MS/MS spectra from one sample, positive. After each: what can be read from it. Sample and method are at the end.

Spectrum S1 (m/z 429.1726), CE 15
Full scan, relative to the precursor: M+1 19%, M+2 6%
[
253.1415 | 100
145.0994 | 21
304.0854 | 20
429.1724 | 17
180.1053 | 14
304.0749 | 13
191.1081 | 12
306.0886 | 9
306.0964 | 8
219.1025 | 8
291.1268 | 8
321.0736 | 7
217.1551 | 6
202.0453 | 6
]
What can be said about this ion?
Composition C18H30NaO10+; not identified further. This scan alone may not settle the call. Elutes at 4.7 min.
Annotated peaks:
429.1724: precursor
253.1415: C12H22NaO4+ (C6H8O6 lost)
219.1025: C13H15O3+
217.1551: C13H22NaO+
191.1081: C12H15O2+

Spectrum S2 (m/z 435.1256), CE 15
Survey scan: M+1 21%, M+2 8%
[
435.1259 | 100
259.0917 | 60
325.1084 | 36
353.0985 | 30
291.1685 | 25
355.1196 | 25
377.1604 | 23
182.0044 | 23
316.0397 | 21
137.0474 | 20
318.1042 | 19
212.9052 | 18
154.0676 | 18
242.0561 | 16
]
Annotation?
Composition C19H24NaO10+; not identified further. Another ion of the same compound would help confirm this. Elutes at 4.7 min.

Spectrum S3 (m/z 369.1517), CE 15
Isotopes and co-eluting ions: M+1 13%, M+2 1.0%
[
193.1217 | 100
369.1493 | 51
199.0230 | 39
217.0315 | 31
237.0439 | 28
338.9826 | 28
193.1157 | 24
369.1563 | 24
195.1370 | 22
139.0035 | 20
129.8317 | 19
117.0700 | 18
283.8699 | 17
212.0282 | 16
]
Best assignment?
Tentative composition C16H26NaO8+. This scan alone may not settle the call. Elutes at 4.9 min.

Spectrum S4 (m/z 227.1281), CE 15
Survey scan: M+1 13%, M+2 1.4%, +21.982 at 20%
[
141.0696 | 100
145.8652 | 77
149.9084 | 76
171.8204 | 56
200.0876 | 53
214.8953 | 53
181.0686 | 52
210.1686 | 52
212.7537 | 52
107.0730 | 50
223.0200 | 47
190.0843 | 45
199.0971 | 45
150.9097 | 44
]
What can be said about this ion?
Tentative composition C12H19O4+. Another ion of the same compound would help confirm this. Some main peaks are unassigned, so the spectrum may be mixed. Elutes at 5.3 min.

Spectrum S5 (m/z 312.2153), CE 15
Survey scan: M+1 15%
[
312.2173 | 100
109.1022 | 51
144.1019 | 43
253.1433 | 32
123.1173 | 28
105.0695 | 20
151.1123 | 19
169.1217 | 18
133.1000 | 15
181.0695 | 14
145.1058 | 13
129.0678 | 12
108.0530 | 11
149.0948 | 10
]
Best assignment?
Tentative composition C17H30NO4+. Elutes at 6.4 min.
Annotated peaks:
312.2173: precursor
253.1433: C14H21O4+ (C3H9N lost)
169.1217: C10H17O2+ (C7H13NO2 lost)
151.1123: C10H15O+ (C7H15NO3 lost)
144.1019: C7H14NO2+ (C10H16O2 lost)
133.1000: C10H13+ (C7H17NO4 lost)
123.1173: C9H15+ (C8H15NO4 lost)
109.1022: C8H13+
105.0695: C8H9+

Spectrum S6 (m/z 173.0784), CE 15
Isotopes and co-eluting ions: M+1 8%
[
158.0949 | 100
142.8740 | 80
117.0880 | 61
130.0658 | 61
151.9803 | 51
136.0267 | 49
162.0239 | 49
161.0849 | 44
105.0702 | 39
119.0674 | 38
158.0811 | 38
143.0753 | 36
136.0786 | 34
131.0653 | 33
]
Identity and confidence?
No confident formula. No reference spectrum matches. Elutes at 9.7 min.

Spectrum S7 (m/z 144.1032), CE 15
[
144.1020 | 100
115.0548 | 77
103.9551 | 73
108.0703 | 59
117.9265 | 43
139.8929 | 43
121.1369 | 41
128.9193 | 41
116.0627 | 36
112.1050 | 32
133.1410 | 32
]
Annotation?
Tentative composition C7H14NO2+. This scan alone may not settle the call. Some main peaks are unassigned, so the spectrum may be mixed. The spectrum may be mixed. Elutes at 10.8 min.

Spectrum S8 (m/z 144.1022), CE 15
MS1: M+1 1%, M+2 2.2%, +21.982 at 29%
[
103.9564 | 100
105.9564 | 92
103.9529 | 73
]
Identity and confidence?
Tentative composition C7H14NO2+. This scan alone may not settle the call. Some main peaks are unassigned, so the spectrum may be mixed. Elutes at 11.3 min.

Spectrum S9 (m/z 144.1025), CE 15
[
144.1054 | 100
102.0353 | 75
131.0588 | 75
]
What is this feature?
Tentative composition C7H14NO2+. This scan alone may not settle the call. The spectrum may be mixed. Elutes at 11.9 min.

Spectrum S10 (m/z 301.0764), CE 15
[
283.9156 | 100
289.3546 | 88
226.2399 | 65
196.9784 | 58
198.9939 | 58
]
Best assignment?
Tentative composition C18H15NaOP+. Another ion of the same compound would help confirm this. Some main peaks are unassigned, so the spectrum may be mixed. The spectrum may be mixed. Elutes at 12.5 min.

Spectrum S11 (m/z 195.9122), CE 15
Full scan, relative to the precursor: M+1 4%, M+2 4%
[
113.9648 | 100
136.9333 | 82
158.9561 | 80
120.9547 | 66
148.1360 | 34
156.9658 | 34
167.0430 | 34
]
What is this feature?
Likely inorganic or metal-containing ion. This scan alone may not settle the call. Elutes at 13.9 min.

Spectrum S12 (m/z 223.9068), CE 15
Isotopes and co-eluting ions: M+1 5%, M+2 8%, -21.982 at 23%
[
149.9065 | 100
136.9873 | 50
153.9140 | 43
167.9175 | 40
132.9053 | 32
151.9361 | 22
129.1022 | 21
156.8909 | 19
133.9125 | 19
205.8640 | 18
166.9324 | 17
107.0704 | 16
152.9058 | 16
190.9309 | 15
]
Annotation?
Likely inorganic or metal-containing ion. This scan alone may not settle the call. Elutes at 14.0 min.

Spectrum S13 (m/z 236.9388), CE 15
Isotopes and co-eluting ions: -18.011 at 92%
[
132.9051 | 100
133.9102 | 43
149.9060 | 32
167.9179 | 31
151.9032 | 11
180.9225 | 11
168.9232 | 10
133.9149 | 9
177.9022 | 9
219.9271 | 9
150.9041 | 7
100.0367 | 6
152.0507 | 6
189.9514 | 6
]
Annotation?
Likely inorganic or metal-containing ion. Elutes at 14.0 min.

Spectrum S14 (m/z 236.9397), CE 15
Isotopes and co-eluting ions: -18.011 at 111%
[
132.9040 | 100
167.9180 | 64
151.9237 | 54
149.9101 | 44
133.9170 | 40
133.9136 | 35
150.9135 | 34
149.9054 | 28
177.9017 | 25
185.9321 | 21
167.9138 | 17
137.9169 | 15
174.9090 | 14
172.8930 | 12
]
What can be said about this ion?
Likely inorganic or metal-containing ion. This scan alone may not settle the call. Elutes at 14.3 min.

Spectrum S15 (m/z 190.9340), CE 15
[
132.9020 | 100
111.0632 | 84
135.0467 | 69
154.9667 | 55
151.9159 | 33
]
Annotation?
Likely inorganic or metal-containing ion. This scan alone may not settle the call. Elutes at 14.5 min.

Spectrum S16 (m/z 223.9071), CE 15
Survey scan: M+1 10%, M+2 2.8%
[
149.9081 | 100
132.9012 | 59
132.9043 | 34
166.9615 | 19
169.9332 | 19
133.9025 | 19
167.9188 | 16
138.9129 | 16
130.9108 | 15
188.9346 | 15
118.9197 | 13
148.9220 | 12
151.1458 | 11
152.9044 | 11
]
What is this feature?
Likely inorganic or metal-containing ion. This scan alone may not settle the call. Elutes at 14.5 min.

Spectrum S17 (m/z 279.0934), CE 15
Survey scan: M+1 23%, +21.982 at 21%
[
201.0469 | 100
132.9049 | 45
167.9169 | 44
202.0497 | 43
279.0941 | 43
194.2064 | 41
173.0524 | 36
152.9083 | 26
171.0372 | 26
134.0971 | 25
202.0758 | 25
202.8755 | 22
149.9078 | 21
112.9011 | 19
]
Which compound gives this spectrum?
Neutral losses: C6H6 to 201.0469. Low-mass fragments fit 134.0971 C9H12N+. No confident formula. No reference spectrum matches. Elutes at 14.5 min.

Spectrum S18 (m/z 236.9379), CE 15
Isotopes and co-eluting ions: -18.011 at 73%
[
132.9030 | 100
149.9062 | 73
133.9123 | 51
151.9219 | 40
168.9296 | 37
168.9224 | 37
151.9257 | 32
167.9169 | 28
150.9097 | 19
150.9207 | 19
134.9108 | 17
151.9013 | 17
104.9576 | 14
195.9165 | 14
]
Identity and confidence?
Likely inorganic or metal-containing ion. Elutes at 14.6 min.

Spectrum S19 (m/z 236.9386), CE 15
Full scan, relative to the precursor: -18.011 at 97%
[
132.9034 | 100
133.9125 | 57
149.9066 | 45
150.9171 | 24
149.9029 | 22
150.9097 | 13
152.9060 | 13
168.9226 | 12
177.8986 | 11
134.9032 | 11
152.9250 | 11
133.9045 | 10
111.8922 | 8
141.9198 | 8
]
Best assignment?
Likely inorganic or metal-containing ion. Elutes at 14.9 min.

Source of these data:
Acquired on: Waters SYNAPT G2-S
